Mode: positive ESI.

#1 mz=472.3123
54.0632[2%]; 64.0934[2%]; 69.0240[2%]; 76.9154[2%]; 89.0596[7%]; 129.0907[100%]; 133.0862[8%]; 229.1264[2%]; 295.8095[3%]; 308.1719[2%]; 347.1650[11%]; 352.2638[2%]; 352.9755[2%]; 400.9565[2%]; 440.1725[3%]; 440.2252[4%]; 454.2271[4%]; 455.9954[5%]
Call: Best ion formula, uncertain: C21H46NO10+. This spectrum alone may not be enough to confirm it. (p = 0.65). Elutes at 6.1 min.
Candidates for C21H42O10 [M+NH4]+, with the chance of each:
- CCCCOCCOCCOCCOCCOCCOCCOCCOCC(=O)OC (0.26)
- none of these (0.74)
Peak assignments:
- 89.0596 = C4H9O2+
- 129.0907 = C7H13O2+
- 133.0862 = C6H13O3+

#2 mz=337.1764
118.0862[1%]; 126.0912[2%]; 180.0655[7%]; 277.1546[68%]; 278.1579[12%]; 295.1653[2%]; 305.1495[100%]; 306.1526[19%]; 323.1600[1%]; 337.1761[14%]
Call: Best ion formula, uncertain: C17H25N2O5+. (p = 0.77). Elutes at 6.3 min.
Peak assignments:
- 180.0655 = C9H10NO3+ (C8H15NO2 lost)
- 277.1546 = C15H21N2O3+ (C2H4O2 lost)
- 305.1495 = C16H21N2O4+ (CH4O lost)
- 337.1761 = C17H25N2O5+ precursor

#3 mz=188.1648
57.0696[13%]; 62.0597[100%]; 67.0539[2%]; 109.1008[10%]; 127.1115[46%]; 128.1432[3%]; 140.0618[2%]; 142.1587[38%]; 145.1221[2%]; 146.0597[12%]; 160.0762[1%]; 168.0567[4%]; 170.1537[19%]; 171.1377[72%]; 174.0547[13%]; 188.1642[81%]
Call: [M+H]+ of C10H21NO2; best candidate, uncertain: NAE 8:0, CCCCCCCC(=O)NCCO. Class: Organonitrogen compounds. (p = 0.53). Elutes at 5.7 min.
Candidates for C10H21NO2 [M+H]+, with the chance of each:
- NAE 8:0, CCCCCCCC(=O)NCCO (0.53)
- 2-aminoethyl octanoate, CCCCCCCC(=O)OCCN (in silico) (0.03)
- none of these (0.44)
Peak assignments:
- 57.0696 = C4H9+ (C6H13NO2 lost)
- 62.0597 = C2H8NO+ (C8H14O lost)
- 109.1008 = C8H13+ (C2H9NO2 lost)
- 127.1115 = C8H15O+ (C2H7NO lost)
- 142.1587 = C9H20N+ (CH2O2 lost)
- 170.1537 = C10H20NO+ (H2O lost)
- 171.1377 = C10H19O2+ (NH3 lost)
- 188.1642 = C10H22NO2+ precursor

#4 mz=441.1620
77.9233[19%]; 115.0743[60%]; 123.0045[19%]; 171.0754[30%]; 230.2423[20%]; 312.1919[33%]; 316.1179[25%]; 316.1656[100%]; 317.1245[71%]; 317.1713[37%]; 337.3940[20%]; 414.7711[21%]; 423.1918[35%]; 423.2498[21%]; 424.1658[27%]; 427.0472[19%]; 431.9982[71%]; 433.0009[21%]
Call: Best ion formula, uncertain: C22H24ClN6O2+. The selected precursor is its M+2 isotope peak. Elutes at 6.1 min.

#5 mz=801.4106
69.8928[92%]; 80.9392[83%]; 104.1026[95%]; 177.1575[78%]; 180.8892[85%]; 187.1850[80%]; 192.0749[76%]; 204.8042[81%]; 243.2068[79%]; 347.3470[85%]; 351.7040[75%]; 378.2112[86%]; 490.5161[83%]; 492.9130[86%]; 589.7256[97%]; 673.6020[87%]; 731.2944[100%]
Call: Best ion formula, uncertain: C34H66NaO19+. Another ion of the same compound would help confirm this. Elutes at 5.7 min.

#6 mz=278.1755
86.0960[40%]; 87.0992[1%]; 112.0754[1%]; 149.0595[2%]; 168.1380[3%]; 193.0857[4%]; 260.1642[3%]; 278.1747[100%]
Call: [M+H]+ of C16H23NO3, probably O=C(CCCCc1ccc(O)c(O)c1)N1CCCCC1. Class: Piperidines. (p = 0.80). Elutes at 6.1 min.
Candidates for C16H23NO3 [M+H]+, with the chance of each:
- O=C(CCCCc1ccc(O)c(O)c1)N1CCCCC1 (0.80)
- none of these (0.20)
Peak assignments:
- 86.0960 = C5H12N+ (*N1CCCCC1)
- 149.0595 = C9H9O2+ (C7H15NO lost)
- 168.1380 = C10H18NO+ (*CCCCC(=O)N1CCCCC1)
- 193.0857 = C11H13O3+ (*C(=O)CCCCc1ccc(O)c(O)c1)
- 260.1642 = C16H22NO2+ (H2O lost)
- 278.1747 = C16H24NO3+ precursor

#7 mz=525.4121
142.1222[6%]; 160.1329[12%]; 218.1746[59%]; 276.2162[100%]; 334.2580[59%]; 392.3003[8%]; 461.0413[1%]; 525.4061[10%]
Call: Likely formula C26H56N2O8 ([M+H]+, ion C26H57N2O8+). Class: Organooxygen compounds. (p = 0.79). Elutes at 6.0 min.
Candidates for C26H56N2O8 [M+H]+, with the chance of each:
- CC(O)COC(C)CN(CCN(CC(C)OCC(C)O)CC(C)OCC(C)O)CC(C)OCC(C)O (0.48)
- CC(CO)OCC(C)N(CCN(CC(C)OC(C)CO)C(C)COC(C)CO)CC(C)OC(C)CO (0.04)
- none of these (0.48)
Peak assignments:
- 142.1222 = C8H16NO+
- 160.1329 = C8H18NO2+
- 218.1746 = C11H24NO3+
- 276.2162 = C14H30NO4+
- 334.2580 = C17H36NO5+ (C9H21NO3 lost)
- 392.3003 = C20H42NO6+ (C6H15NO2 lost)
- 525.4061 = C26H57N2O8+ precursor

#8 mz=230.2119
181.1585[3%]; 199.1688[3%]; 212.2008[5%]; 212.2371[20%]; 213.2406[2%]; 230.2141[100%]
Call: Best ion formula, uncertain: C13H28NO2+. Elutes at 6.0 min.

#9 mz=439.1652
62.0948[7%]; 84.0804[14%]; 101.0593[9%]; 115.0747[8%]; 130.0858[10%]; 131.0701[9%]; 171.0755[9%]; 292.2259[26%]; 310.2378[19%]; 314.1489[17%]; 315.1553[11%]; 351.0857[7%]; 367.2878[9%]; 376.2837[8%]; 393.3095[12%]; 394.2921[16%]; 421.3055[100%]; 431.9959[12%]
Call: Composition C22H24ClN6O2+; not identified further. This scan alone may not settle the call. Elutes at 6.1 min.

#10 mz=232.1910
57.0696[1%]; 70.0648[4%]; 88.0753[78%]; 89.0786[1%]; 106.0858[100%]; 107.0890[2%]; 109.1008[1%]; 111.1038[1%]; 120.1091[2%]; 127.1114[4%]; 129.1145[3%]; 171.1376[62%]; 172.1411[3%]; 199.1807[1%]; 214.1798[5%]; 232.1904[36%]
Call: [M+H]+ of C12H25NO3, probably N,N-bis(2-hydroxyethyl)octanamide, CCCCCCCC(=O)N(CCO)CCO. Class: Fatty Acyls. (p = 0.78). Elutes at 5.7 min.
Candidates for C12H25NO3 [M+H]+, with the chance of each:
- N,N-bis(2-hydroxyethyl)octanamide, CCCCCCCC(=O)N(CCO)CCO (0.78)
- none of these (0.22)
Peak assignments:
- 88.0753 = C4H10NO+ (C8H16O2 lost)
- 106.0858 = C4H12NO2+ (*N(CCO)CCO)
- 127.1114 = C8H15O+ (*C(=O)CCCCCCC)
- 171.1376 = C10H19O2+ (C2H7NO lost)
- 214.1798 = C12H24NO2+ (H2O lost)
- 232.1904 = C12H26NO3+ precursor

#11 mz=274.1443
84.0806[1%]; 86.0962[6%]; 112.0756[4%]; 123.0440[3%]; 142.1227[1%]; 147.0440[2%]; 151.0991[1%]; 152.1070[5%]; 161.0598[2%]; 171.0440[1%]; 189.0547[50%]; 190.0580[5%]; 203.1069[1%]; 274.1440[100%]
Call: [M+H]+ of C16H19NO3; best candidate, uncertain: O=C(C=CC=Cc1ccc(O)c(O)c1)N1CCCCC1. Class: Piperidines. (p = 0.66). Elutes at 6.0 min.
Candidates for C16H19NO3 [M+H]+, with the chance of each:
- O=C(C=CC=Cc1ccc(O)c(O)c1)N1CCCCC1 (0.66)
- none of these (0.34)
Peak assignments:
- 86.0962 = C5H12N+ (C11H8O3 lost)
- 112.0756 = C6H10NO+ (C10H10O2 lost)
- 123.0440 = C7H7O2+ (C9H13NO lost)
- 152.1070 = C9H14NO+ (C7H6O2 lost)
- 161.0598 = C10H9O2+ (C6H11NO lost)
- 189.0547 = C11H9O3+ (C5H11N lost)
- 274.1440 = C16H20NO3+ precursor

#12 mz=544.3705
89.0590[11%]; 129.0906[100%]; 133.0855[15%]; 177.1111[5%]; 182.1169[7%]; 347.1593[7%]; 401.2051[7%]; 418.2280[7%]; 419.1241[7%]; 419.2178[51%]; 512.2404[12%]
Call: Likely formula C25H50O11 ([M+NH4]+, ion C25H54NO11+). This scan alone may not settle the call. (p = 0.83). Elutes at 6.2 min.
Candidates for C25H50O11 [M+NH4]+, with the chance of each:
- O=C(CCCCCCCCO)OCCOCCOCCOCCOCCOCCOCCOCCO (in silico) (0.15)
- none of these (0.85)
Peak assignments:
- 89.0590 = C4H9O2+
- 129.0906 = C7H13O2+
- 133.0855 = C6H13O3+
- 177.1111 = C8H17O4+
- 182.1169 = C10H16NO2+
- 418.2280 = C16H36NO11+ (C9H18 lost)

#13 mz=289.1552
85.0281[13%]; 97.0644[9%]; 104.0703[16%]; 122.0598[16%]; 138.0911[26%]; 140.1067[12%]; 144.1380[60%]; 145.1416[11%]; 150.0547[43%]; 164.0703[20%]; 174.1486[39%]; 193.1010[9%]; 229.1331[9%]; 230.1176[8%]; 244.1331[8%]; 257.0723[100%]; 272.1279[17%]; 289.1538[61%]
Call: Composition C16H21N2O3+; not identified further. This scan alone may not settle the call. Elutes at 5.9 min.

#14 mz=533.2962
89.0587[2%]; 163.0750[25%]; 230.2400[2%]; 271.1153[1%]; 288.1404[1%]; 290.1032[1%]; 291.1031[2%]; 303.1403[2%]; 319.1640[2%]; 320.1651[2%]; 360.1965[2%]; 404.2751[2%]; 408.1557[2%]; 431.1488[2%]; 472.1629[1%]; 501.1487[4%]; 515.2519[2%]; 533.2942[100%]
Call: Best ion formula, uncertain: C26H45O11+. (p = 0.59). Elutes at 6.3 min.
Candidates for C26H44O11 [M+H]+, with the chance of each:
- CC(=O)c1ccc(OCCOCCOCCOCCOCCOCCOCCOCCOCCO)cc1 (0.15)
- none of these (0.85)
Peak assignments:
- 89.0587 = C4H9O2+
- 163.0750 = C10H11O2+
- 533.2942 = C26H45O11+ precursor

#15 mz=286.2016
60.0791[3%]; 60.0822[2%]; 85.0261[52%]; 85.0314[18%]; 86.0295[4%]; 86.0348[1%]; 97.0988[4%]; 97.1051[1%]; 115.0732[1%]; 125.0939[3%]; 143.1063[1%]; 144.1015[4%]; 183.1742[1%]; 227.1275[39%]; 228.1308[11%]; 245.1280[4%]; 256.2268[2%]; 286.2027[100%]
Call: Losses from the precursor: C3H9N to 227.1275. Low-mass fragments fit 144.1015 C7H14NO2+. No formula scored well. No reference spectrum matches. Elutes at 5.7 min.

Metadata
Source given for the study: environmental samples
Acquired on: LTQ Orbitrap Elite
Setting: river water (Tijuana River)
Site: Tijuana River
Method: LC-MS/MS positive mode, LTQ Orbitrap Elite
Latitude and longitude as deposited: 32.55 N, 117.08 W
Material: seawater or river water
Extract: PPL solid-phase extraction
Study: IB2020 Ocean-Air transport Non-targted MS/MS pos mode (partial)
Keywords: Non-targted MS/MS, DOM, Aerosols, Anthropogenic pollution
